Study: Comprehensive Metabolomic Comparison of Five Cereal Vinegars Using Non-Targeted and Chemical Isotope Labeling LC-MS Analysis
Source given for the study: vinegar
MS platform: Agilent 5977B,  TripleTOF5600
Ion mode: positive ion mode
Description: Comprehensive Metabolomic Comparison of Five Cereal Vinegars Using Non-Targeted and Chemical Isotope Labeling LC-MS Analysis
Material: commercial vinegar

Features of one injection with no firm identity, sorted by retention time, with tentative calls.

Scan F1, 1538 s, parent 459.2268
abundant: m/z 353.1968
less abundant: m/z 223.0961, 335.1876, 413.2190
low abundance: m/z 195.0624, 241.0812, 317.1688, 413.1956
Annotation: Formula candidates: C20H35N4O6S+ 0.12. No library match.

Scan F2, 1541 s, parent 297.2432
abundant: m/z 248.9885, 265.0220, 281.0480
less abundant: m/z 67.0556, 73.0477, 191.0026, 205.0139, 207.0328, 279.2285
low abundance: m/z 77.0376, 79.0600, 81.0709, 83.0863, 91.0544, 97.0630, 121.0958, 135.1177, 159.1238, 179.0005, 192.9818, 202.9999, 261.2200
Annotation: Reads as siloxane background ion. A better scan would help confirm this.

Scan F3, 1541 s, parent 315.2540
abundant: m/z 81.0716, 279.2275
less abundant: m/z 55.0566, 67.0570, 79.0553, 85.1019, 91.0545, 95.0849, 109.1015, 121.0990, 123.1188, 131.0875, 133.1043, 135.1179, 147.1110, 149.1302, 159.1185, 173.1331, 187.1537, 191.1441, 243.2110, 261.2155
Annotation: Composition C18H35O4+; not identified further. A better scan would help confirm this. Some main peaks are unassigned, so the spectrum may be mixed.

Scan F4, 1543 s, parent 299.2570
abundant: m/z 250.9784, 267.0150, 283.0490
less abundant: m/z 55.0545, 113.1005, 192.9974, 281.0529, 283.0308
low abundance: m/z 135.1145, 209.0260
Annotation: Ion formula probably C18H35O3+. A better scan would help confirm this. Some main peaks are unassigned, so the spectrum may be mixed.

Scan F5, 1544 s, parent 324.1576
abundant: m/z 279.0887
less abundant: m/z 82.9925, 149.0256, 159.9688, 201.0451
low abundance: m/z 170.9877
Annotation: Composition C18H23NNaO3+; not identified further. Another ion of the same compound would help confirm this.

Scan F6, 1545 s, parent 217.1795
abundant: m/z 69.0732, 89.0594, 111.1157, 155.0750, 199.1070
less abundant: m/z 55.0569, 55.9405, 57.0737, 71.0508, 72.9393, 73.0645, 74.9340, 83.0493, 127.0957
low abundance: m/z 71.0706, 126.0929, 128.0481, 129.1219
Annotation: Ion formula probably C12H25O3+.

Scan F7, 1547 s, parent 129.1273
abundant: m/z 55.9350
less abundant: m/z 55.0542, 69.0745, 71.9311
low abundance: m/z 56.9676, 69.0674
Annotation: Ion C8H17O+, likely [M+H]+ of C8H16O; structure open. Some main peaks are unassigned, so the spectrum may be mixed.

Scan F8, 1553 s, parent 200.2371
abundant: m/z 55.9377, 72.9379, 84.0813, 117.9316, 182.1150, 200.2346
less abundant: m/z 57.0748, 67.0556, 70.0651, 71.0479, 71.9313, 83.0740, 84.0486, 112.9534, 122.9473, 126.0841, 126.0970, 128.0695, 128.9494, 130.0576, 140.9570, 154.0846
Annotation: Ion formula probably C13H30N+. Some main peaks are unassigned, so the spectrum may be mixed.

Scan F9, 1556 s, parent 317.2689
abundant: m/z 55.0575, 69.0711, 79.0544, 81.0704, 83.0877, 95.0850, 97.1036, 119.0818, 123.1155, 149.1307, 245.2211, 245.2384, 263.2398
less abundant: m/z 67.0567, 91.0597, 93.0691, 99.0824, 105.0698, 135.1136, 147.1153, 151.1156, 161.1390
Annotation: Composition C18H37O4+; not identified further. A better scan would help confirm this. Some main peaks are unassigned, so the spectrum may be mixed.

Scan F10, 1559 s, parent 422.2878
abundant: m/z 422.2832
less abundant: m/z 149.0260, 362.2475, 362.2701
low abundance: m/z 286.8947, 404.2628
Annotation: Formula candidates: C24H40NO5+ 0.17. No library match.

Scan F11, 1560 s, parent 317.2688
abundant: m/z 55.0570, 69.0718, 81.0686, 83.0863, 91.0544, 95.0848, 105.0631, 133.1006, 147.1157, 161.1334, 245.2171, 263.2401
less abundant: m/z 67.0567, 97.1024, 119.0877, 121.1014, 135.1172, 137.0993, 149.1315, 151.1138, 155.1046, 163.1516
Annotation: Composition C18H37O4+; not identified further.

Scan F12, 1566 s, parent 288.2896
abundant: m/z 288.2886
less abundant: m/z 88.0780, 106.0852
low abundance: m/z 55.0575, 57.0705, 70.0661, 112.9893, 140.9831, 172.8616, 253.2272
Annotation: Composition C17H38NO2+; not identified further.

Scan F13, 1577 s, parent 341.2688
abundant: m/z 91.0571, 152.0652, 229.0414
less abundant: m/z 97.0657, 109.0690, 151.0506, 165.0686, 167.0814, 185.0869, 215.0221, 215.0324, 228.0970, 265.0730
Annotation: Ion formula probably C20H37O4+. Another ion of the same compound would help confirm this.

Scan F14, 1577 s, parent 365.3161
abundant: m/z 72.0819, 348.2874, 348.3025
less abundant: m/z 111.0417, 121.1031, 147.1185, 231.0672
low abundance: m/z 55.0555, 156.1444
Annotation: Ion formula probably C22H41N2O2+.
Annotated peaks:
- 72.0819 C4H10N+
- 348.2874 C22H38NO2+ (NH3 lost)

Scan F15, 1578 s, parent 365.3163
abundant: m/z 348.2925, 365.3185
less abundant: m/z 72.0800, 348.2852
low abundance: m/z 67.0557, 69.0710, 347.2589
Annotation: Composition C22H41N2O2+; not identified further. A better scan would help confirm this.
Annotated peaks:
- 69.0710 C5H9+
- 72.0800 C4H10N+
- 348.2925 C22H38NO2+ (NH3 lost)
- 365.3185 C22H41N2O2+ (precursor)

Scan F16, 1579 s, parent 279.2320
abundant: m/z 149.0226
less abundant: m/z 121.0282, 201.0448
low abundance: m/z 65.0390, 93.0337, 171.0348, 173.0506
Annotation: Ion formula probably C18H31O2+. This spectrum alone may not be enough to confirm it. Some main peaks are unassigned, so the spectrum may be mixed.

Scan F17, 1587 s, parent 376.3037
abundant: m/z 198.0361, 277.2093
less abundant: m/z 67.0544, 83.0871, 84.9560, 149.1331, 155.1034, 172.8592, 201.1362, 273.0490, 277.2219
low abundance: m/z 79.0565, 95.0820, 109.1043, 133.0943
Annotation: Ion formula probably C20H42NO5+. A better scan would help confirm this. Some main peaks are unassigned, so the spectrum may be mixed.

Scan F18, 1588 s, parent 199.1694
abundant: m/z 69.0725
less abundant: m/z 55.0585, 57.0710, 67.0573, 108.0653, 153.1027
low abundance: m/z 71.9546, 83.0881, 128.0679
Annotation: Ion C12H23O2+, likely [M+H]+ of C12H22O2; structure open. Some main peaks are unassigned, so the spectrum may be mixed.

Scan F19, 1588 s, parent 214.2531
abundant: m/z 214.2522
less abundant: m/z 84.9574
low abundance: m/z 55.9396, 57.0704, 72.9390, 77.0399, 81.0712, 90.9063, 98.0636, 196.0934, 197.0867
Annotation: Ion formula probably C14H32N+.

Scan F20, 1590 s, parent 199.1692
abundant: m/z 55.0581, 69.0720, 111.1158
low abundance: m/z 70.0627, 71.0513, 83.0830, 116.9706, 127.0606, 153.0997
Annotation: Composition C12H23O2+; not identified further. A better scan would help confirm this. Some main peaks are unassigned, so the spectrum may be mixed.

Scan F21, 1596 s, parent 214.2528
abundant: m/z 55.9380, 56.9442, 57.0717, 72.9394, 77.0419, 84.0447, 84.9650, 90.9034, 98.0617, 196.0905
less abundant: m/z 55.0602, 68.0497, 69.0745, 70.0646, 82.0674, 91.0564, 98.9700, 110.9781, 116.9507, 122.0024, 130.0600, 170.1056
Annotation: Ion formula probably C14H32N+. Some main peaks are unassigned, so the spectrum may be mixed.

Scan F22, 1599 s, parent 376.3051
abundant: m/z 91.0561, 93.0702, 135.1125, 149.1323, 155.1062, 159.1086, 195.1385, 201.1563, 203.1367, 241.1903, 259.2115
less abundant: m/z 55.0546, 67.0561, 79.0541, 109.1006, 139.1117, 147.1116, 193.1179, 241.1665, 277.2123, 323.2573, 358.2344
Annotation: Ion formula probably C20H42NO5+. A better scan would help confirm this. Some main peaks are unassigned, so the spectrum may be mixed.
